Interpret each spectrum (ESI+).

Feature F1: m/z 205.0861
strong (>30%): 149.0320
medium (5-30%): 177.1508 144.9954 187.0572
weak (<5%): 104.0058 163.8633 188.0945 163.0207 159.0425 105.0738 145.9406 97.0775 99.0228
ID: Ion formula probably C12H13O3+. A better scan would help confirm this. Some main peaks are unassigned, so the spectrum may be mixed. Retention time: 384 s.

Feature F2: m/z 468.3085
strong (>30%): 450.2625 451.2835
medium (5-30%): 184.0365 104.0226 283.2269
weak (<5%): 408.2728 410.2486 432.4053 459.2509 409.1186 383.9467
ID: Ion formula C22H47NO7P+; adduct and structure open. A better scan would help confirm this. Retention time: 390 s.

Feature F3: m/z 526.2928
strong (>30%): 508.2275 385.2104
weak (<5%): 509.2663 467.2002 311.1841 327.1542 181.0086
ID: Ion formula probably C27H45NO7P+. A better scan would help confirm this. Some main peaks are unassigned, so the spectrum may be mixed. Retention time: 399 s.

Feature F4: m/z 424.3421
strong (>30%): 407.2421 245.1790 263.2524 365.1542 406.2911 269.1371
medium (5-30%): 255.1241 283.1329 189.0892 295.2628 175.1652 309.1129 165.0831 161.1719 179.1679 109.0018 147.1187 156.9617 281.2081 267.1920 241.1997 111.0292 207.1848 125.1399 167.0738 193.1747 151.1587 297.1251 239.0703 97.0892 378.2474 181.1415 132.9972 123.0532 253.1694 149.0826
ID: Ion formula probably C25H46NO4+. A better scan would help confirm this. Some main peaks are unassigned, so the spectrum may be mixed. Retention time: 401 s.

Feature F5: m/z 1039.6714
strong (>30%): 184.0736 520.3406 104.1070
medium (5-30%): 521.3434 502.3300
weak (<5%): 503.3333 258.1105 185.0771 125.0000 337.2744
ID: Ion formula probably C52H101N2O14P2+. Retention time: 410 s.
Peak formulas, by exact mass: m/z 104.1070 C5H14NO+; m/z 184.0736 C5H15NO4P+

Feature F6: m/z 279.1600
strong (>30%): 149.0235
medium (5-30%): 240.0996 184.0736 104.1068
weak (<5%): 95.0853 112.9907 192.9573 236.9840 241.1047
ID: C16H23O4+; most likely C16H22O4 as [M+H]+. No structure assigned. A better scan would help confirm this. Retention time: 412 s.
Peak formulas, by exact mass: m/z 149.0235 C8H5O3+ (loss of C8H18O); m/z 184.0736 C9H12O4+•
Candidates for C16H22O4 [M+H]+, with the chance of each: Octyl hydrogen phthalate, CCCCCCCCOC(=O)c1ccccc1C(=O)O (22%); Diisobutyl phthalate, CC(C)COC(=O)c1ccccc1C(=O)OCC(C)C (6%); Dibutyl phthalate, CCCCOC(=O)c1ccccc1C(=O)OCCCC (5%); something else (67%)

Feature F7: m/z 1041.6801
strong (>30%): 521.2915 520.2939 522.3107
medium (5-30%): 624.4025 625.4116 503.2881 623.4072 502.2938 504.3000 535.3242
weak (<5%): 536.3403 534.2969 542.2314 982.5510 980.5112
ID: Ion formula probably C52H101N2O14P2+. What was isolated is the M+2 isotope of that ion. Retention time: 415 s.

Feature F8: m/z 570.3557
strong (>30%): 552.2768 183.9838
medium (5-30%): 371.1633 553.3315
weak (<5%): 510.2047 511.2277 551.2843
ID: Ion formula C30H53NO7P+; adduct and structure open. A better scan would help confirm this. Some main peaks are unassigned, so the spectrum may be mixed. Retention time: 421 s.

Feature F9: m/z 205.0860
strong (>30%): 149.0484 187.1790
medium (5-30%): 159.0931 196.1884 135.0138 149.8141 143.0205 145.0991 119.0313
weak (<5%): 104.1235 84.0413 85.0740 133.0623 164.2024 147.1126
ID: Ion formula probably C12H13O3+. A better scan would help confirm this. Some main peaks are unassigned, so the spectrum may be mixed. Retention time: 426 s.

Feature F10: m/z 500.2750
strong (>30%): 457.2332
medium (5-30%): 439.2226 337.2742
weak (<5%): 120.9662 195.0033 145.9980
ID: Tentatively the lipid LPE 18:2 (C23H44NO7P, [M+Na]+). Retention time: 427 s.
Peak formulas, by exact mass: m/z 337.2742 C21H37O3+ (loss of C2H7NNaO4P); m/z 439.2226 C21H37NaO6P+ (loss of C2H7NO); m/z 457.2332 C21H39NaO7P+ (loss of C2H5N)

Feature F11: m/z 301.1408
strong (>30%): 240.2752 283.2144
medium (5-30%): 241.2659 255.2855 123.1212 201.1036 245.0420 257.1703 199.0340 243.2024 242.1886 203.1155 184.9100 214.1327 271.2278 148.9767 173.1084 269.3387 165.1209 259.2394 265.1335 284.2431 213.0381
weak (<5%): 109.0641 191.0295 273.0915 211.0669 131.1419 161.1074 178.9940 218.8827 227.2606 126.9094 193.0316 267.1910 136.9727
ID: Ion formula C16H22NaO4+; adduct and structure open. Another ion of the same compound would help confirm this. Some main peaks are unassigned, so the spectrum may be mixed. Retention time: 429 s.

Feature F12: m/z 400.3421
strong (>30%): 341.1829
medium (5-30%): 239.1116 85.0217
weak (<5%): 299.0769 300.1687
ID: Ion formula C23H46NO4+; adduct and structure open. Some main peaks are unassigned, so the spectrum may be mixed. Retention time: 435 s.

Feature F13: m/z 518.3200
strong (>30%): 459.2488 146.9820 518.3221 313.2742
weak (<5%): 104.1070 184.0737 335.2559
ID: Tentatively the lipid LPC 16:0 (C24H50NO7P, [M+Na]+). Retention time: 436 s.
Peak formulas, by exact mass: m/z 146.9820 C2H5NaO4P+; m/z 313.2742 C19H37O3+; m/z 459.2488 C21H41NaO7P+ (loss of C3H9N); m/z 518.3221 precursor

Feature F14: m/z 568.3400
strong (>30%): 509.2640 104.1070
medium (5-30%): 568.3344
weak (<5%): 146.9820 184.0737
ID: C28H52NNaO7P+; most likely C28H52NO7P as [M+Na]+. No structure assigned. Retention time: 438 s.
Peak formulas, by exact mass: m/z 104.1070 C5H14NO+; m/z 146.9820 C2H5NaO4P+; m/z 509.2640 C25H43NaO7P+ (loss of C3H9N); m/z 568.3344 precursor

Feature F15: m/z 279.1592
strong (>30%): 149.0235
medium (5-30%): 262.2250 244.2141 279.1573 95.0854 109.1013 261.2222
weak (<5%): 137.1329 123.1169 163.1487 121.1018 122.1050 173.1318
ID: C16H23O4+; most likely C16H22O4 as [M+H]+. No structure assigned. Class: Benzene and substituted derivatives. Retention time: 441 s.
Peak formulas, by exact mass: m/z 95.0854 C7H11+ (loss of C9H12O4); m/z 109.1013 C8H13+ (loss of C8H10O4); m/z 123.1169 C9H15+ (loss of C7H8O4); m/z 137.1329 C10H17+ (loss of C6H6O4); m/z 149.0235 C8H5O3+ (loss of C8H18O); m/z 279.1573 precursor
Candidates for C16H22O4 [M+H]+, with the chance of each: Dibutyl phthalate, CCCCOC(=O)c1ccccc1C(=O)OCCCC (30%); Diisobutyl phthalate, CC(C)COC(=O)c1ccccc1C(=O)OCC(C)C (7%); MEHP, CCCCC(CC)COC(=O)c1ccccc1C(=O)O (5%); something else (58%)

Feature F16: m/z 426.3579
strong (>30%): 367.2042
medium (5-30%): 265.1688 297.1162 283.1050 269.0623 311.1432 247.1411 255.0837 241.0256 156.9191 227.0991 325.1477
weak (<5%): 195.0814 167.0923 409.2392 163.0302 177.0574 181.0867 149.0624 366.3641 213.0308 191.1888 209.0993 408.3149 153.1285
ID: Ion formula probably C25H48NO4+. A better scan would help confirm this. Some main peaks are unassigned, so the spectrum may be mixed. Retention time: 451 s.

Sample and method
Organism: Homo sapiens
Mass spectrometer: LTQ Velos ETD
This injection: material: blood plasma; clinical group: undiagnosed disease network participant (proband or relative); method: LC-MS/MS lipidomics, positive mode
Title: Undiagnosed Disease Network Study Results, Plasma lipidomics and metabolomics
